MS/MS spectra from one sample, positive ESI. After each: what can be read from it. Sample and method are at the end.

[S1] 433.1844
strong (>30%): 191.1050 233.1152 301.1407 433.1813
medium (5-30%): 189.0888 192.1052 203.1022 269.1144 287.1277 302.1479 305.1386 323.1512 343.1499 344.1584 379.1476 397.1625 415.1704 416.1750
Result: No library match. No formula scored well. Losses from the precursor: 2 H2O to 397.1625, C5H8O4 to 301.1407. tR 2.2 min.

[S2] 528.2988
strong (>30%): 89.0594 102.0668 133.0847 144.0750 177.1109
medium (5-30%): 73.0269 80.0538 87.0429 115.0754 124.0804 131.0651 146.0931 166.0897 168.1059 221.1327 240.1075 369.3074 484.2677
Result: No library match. No formula scored well. Low-mass fragments fit 146.0931 C5H12N3O2+, 115.0754 C6H11O2+, 102.0668 C3H8N3O+. tR 4.9 min.

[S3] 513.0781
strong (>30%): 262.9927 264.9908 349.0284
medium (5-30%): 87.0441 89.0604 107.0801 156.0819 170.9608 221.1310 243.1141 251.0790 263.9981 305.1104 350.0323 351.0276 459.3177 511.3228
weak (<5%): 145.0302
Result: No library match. No formula scored well. Low-mass fragments fit 89.0604 C4H9O2+, 87.0441 C4H7O2+. tR 4.9 min.

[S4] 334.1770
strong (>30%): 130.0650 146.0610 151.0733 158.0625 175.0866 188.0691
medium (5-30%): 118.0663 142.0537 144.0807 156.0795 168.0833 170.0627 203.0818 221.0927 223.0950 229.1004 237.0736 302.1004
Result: Likely formula C17H23N3O4 ([M+H]+, ion C17H24N3O4+). Class: Carboxylic acids and derivatives. Confidence 0.76. tR 0.9 min.
Annotated peaks: 118.0663 C8H8N+; 130.0650 C9H8N+; 142.0537 C9H6N2+•; 144.0807 C10H10N+; 146.0610 C9H8NO+; 175.0866 C10H11N2O+; 203.0818 C11H11N2O2+; 221.0927 C11H13N2O3+; 223.0950 C10H13N3O3+•
Possible structures for C17H23N3O4 [M+H]+ (probability): CC(C)CC(NNC(Cc1c[nH]c2ccccc12)C(=O)O)C(=O)O, p=0.05; CCC(C)C(NNC(Cc1c[nH]c2ccccc12)C(=O)O)C(=O)O, p=0.04; CC(C)C(CNO)C(=O)NC(Cc1c[nH]c2ccccc12)C(=O)O, p=0.03; not listed, p=0.88

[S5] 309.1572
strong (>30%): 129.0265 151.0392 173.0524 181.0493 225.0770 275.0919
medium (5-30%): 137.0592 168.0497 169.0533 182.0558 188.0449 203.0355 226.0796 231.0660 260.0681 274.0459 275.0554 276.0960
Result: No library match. No formula scored well. tR 2.8 min.

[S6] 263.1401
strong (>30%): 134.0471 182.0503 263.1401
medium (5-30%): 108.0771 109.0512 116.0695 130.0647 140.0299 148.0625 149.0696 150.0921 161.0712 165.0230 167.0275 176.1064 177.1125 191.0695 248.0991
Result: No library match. No formula scored well. Low-mass fragments fit 150.0921 C9H12NO+. tR 3.3 min.

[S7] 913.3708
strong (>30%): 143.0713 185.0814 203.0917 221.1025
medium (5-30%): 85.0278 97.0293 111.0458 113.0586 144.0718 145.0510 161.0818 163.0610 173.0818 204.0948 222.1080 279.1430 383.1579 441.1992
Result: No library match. No formula scored well. Low-mass fragments fit 173.0818 C8H13O4+, 163.0610 C6H11O5+, 161.0818 C7H13O4+, 145.0510 C7H5N4+. tR 2.5 min.

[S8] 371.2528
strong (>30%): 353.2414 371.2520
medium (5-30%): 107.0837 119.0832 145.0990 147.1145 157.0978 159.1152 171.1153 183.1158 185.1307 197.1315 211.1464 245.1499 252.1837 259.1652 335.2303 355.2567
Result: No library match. No formula scored well. Losses from the precursor: H2O to 353.2414. Low-mass fragments fit 157.0978 C7H13N2O2+. tR 5.0 min.

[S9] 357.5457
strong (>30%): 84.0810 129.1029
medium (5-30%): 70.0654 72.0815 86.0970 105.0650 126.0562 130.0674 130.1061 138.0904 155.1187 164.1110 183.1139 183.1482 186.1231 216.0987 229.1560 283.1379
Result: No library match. No formula scored well. Low-mass fragments fit 155.1187 C8H15N2O+, 129.1029 C6H13N2O+, 86.0970 C5H12N+, 84.0810 C5H10N+, 72.0815 C4H10N+, 70.0654 C4H8N+. Often a marker: 84.0810 (lysine or pipecolate immonium); isomers are possible. tR 2.7 min.

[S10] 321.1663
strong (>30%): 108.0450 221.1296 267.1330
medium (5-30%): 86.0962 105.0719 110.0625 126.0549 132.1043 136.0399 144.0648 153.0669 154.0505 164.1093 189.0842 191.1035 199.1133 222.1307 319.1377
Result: Likely formula C13H24N2O7 ([M+H]+, ion C13H25N2O7+). Confidence 0.88. tR 0.6 min.
Annotated peaks: 86.0962 C5H12N+; 108.0450 C6H6NO+; 126.0549 C6H8NO2+; 136.0399 C7H6NO2+; 153.0669 C7H9N2O2+; 154.0505 C7H8NO3+; 191.1035 C7H15N2O4+; 221.1296 C12H17N2O2+

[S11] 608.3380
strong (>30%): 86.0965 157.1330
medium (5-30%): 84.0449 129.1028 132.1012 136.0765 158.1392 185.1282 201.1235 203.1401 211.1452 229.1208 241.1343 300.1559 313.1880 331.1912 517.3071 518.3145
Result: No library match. No formula scored well. Low-mass fragments fit 136.0765 C8H10NO+, 129.1028 C6H13N2O+, 86.0965 C5H12N+, 84.0449 C4H6NO+. Often a marker: 136.0765 (tyrosine immonium), 86.0965 (leucine or isoleucine immonium); isomers are possible. tR 3.2 min.

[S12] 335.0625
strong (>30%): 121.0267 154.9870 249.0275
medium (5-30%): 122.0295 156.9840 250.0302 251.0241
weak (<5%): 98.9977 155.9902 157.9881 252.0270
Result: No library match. Candidate ion formulas, none certain: C9H17N2NaO8P+ 0.17. tR 5.0 min.

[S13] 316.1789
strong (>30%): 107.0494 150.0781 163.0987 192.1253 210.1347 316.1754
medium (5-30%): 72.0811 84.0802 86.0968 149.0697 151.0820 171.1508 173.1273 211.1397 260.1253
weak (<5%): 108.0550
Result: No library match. No formula scored well. Low-mass fragments fit 163.0987 C8H11N4+, 150.0781 C6H8N5+, 107.0494 C7H7O+, 86.0968 C5H12N+, 72.0811 C4H10N+. Often a marker: 86.0968 (leucine or isoleucine immonium); isomers are possible. tR 1.7 min.

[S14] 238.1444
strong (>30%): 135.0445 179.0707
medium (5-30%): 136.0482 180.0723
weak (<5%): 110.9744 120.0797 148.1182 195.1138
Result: Likely formula C13H20NO3 ([M]+, ion C13H20NO3+). Confidence 0.73. tR 2.5 min.
Annotated peaks: 135.0445 C8H7O2+; 179.0707 C10H11O3+ loss of C3H9N
Possible structures for C13H20NO3 [M]+ (probability): 2-(4-methoxybenzoyl)oxyethyl-trimethylazanium, COc1ccc(C(=O)OCC[N+](C)(C)C)cc1, p=0.35; 2-(2-methoxybenzoyl)oxyethyl-trimethylazanium, COc1ccccc1C(=O)OCC[N+](C)(C)C, p=0.27; not listed, p=0.38

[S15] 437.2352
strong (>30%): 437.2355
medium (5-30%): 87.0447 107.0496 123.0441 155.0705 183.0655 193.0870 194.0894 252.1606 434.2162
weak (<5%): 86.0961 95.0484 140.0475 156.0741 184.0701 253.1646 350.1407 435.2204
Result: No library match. No formula scored well. Low-mass fragments fit 155.0705 C8H11O3+, 123.0441 C7H7O2+, 107.0496 C7H7O+, 87.0447 C4H7O2+. tR 3.0 min.

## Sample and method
Organism: Homo sapiens
Acquired on: maXis
Preparation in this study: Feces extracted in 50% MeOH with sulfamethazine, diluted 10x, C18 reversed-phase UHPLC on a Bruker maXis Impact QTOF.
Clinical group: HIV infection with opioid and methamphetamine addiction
Material: feces
Method: C18 RP-UHPLC, Bruker maXis Impact
Extract: 50% methanol
Treatment: no buffer
Dataset: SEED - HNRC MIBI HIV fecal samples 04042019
Tags: CMI, SEED, HIV, fecal, Human
Repository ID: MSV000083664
